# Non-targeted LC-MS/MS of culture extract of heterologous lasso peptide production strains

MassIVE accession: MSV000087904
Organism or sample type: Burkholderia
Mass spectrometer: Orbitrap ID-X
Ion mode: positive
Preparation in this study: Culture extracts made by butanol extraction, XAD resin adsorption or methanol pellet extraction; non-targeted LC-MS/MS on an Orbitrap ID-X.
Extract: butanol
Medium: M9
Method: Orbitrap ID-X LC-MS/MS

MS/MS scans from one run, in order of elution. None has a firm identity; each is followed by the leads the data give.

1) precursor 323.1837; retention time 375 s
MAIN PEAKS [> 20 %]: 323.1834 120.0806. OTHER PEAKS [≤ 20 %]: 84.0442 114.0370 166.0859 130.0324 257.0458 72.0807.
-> Fragments with one fitting formula: 120.0806 C8H10N+, 84.0442 C4H6NO+, 72.0807 C4H10N+. Often a marker: 120.0806 (phenylalanine immonium), 84.0442 (glutamate or glutamine fragment); isomers are possible. No formula scored well. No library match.

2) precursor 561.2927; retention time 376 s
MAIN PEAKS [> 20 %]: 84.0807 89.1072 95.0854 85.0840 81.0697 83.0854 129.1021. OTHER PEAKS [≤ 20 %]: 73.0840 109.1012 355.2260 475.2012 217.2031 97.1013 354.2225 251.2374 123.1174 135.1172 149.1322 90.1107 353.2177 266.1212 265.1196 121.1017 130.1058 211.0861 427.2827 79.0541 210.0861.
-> Fragments with one fitting formula: 129.1021 C6H13N2O+, 109.1012 C8H13+, 97.1013 C7H13+, 95.0854 C7H11+, 89.1072 C4H13N2+, 84.0807 C5H10N+, 83.0854 C6H11+, 81.0697 C6H9+. Often a marker: 84.0807 (lysine or pipecolate immonium); isomers are possible. No formula scored well. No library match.

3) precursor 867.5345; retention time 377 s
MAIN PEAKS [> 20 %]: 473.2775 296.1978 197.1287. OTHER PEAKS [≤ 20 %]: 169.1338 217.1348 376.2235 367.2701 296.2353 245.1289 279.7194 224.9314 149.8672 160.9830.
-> Ion formula probably C45H71N8O9+. (p = 0.66)

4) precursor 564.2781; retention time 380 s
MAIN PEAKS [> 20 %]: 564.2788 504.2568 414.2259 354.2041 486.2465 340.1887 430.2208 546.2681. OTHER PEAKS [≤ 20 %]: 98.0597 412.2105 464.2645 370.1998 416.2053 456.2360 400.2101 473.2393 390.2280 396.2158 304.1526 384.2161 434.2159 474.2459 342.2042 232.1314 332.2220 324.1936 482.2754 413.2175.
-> Neutral losses: H2O to 546.2681, C2H4O2 to 504.2568. [M+Na]+ of C27H43NO10; a weak lead is CC(=O)OC(C)C=CC(=O)NC1CC(C)C(CC=C(C)C=CC2OC(C)(O)C(O)C(O)(CO)C2O)OC1C or something close to it. (p = 0.51).
Candidates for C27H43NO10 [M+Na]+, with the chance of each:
CC(=O)OC(C)C=CC(=O)NC1CC(C)C(CC=C(C)C=CC2OC(C)(O)C(O)C(O)(CO)C2O)OC1C 0.37
something else 0.63

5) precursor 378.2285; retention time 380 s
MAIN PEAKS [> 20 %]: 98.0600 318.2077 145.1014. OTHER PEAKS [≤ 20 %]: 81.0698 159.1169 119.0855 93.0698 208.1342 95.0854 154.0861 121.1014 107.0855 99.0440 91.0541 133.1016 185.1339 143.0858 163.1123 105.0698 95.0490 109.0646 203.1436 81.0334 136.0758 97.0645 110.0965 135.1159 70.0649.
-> Neutral losses: C2H4O2 to 318.2077. Main product ions: 145.1014 C11H13+, 98.0600 C5H8NO+, 81.0698 C6H9+. Likely formula C21H31NO5 ([M+H]+, ion C21H32NO5+). (p = 0.87).
Candidates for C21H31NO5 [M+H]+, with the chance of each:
CC(=O)OC(C)C=CC(=O)NC1CC(C)C(CC=C(C)C=CC=O)OC1C (in silico) 0.18
something else 0.82

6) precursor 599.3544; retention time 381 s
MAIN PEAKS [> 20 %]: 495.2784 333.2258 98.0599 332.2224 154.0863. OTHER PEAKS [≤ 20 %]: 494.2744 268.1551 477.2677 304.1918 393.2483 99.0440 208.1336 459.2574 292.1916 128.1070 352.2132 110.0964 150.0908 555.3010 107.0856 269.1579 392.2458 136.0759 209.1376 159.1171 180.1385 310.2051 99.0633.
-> Fragments with one fitting formula: 159.1171 C12H15+, 154.0863 C8H12NO2+, 136.0759 C8H10NO+, 128.1070 C7H14NO+, 110.0964 C7H12N+, 107.0856 C8H11+, 99.0440 C5H7O2+, 98.0599 C5H8NO+. No formula scored well. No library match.

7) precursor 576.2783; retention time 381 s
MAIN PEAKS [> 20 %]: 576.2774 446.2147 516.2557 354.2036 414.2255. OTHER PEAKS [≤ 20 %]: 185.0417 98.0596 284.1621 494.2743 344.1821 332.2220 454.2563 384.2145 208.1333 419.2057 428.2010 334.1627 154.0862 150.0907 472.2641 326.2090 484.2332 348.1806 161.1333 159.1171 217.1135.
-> Neutral losses: C2H4O2 to 516.2557, C6H10O5 to 414.2255. Ion formula probably C28H43NNaO10+. This ion alone may not settle the call. (p = 0.69)

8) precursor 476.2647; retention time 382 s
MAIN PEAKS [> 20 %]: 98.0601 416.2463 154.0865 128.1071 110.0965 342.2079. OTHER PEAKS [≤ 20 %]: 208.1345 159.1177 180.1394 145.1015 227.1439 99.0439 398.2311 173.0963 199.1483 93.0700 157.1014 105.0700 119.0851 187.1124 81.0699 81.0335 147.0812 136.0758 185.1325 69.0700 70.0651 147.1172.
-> Fragment formulas: 154.0865 C8H12NO2+, 128.1071 C7H14NO+, 98.0601 C5H8NO+. Likely formula C26H37NO7 ([M+H]+, ion C26H38NO7+). (p = 0.83)

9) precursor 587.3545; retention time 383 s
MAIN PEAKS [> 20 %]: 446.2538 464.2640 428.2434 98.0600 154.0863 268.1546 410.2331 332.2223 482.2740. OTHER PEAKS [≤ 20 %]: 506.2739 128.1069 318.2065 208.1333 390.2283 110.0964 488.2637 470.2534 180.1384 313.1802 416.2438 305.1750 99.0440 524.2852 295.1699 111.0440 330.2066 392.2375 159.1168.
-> Fragments with one fitting formula: 154.0863 C8H12NO2+, 128.1069 C7H14NO+, 110.0964 C7H12N+, 99.0440 C5H7O2+, 98.0600 C5H8NO+. No formula scored well. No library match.

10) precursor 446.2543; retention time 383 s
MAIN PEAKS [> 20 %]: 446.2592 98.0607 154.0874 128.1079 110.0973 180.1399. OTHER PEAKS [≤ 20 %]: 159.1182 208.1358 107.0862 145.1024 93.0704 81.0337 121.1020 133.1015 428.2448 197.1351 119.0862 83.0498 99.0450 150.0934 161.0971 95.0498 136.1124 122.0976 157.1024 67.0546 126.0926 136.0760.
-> Fragments with one fitting formula: 136.1124 C9H14N+, 136.0760 C8H10NO+, 133.1015 C10H13+, 98.0607 C5H8NO+, 93.0704 C7H9+, 83.0498 C5H7O+, 81.0337 C5H5O+, 67.0546 C5H7+. No formula scored well. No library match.

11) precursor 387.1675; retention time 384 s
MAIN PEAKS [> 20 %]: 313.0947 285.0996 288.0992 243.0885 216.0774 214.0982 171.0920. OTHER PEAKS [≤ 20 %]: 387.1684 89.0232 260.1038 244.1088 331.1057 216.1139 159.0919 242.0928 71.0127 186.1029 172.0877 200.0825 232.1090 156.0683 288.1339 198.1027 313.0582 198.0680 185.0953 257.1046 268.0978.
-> Fragments with one fitting formula: 171.0920 C11H11N2+, 89.0232 C3H5O3+. Ranked ion formulas (unconfirmed): C19H23N4O5+, score 0.29. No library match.

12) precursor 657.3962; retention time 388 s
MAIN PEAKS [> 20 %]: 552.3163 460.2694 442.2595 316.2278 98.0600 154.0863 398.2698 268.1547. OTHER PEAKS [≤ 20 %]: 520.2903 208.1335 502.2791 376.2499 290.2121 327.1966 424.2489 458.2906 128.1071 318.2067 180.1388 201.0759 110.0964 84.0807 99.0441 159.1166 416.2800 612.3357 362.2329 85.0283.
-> Fragments with one fitting formula: 159.1166 C12H15+, 154.0863 C8H12NO2+, 128.1071 C7H14NO+, 110.0964 C7H12N+, 99.0441 C5H7O2+, 98.0600 C5H8NO+, 85.0283 C4H5O2+, 84.0807 C5H10N+. No formula scored well. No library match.

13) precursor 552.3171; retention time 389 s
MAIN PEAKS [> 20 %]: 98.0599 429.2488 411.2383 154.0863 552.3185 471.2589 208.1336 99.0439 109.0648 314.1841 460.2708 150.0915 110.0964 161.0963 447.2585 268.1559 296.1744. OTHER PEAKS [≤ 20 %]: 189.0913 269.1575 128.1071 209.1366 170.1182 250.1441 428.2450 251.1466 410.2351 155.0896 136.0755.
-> Ion formula probably C29H46NO9+. (p = 0.54)

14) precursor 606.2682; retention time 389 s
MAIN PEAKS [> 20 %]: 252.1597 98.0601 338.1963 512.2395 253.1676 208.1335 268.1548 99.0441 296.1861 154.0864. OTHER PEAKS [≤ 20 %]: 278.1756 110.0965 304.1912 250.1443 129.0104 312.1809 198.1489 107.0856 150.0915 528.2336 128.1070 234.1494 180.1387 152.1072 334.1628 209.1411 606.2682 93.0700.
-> Likely formula C29H45NO10 ([M+K]+, ion C29H45KNO10+). This ion alone may not settle the call. (p = 0.78)

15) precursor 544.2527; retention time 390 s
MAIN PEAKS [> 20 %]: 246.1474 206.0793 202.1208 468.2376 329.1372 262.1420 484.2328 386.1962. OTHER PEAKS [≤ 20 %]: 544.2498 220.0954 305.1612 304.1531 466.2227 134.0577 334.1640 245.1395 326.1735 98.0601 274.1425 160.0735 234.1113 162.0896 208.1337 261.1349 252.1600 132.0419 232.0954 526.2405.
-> Ion formula probably C27H39NNaO9+. (p = 0.53)

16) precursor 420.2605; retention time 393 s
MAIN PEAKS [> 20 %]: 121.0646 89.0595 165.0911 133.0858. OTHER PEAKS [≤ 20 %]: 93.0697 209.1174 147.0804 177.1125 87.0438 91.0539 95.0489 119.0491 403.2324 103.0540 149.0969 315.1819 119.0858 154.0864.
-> Main product ions: 165.0911 C10H13O2+, 133.0858 C6H13O3+, 121.0646 C8H9O+, 89.0595 C4H9O2+. Likely OCCOCCOCCOCCOCCOCCOCCOc1ccccc1 (C20H34O8, [M+NH4]+). Class: Phenol ethers. (p = 0.78).
Candidates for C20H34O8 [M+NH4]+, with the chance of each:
OCCOCCOCCOCCOCCOCCOCCOc1ccccc1 0.78
something else 0.22

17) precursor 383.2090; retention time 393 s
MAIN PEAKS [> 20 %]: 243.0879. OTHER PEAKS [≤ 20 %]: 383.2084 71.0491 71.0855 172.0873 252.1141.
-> Ranked ion formulas (unconfirmed): C21H27N4O3+, score 0.67. If right, neutral C21H26N4O3, [M+H]+. Assuming C21H27N4O3+: fragment formulas: 243.0879 C12H11N4O2+, 71.0855 C5H11+, 71.0491 C4H7O+. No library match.

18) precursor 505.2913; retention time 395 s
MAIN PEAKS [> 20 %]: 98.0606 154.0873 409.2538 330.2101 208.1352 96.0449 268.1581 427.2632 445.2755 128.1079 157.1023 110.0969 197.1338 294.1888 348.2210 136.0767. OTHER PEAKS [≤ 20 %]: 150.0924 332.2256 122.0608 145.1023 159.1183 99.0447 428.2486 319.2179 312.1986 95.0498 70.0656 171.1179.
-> Ion formula probably C27H41N2O7+. A better scan would help confirm this.

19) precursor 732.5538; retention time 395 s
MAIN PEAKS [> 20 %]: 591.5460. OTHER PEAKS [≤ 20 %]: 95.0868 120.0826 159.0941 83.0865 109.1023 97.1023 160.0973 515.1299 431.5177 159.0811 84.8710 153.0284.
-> Likely the lipid PA 37:2 (C40H75O8P, [M+NH4]+). (p = 0.79)
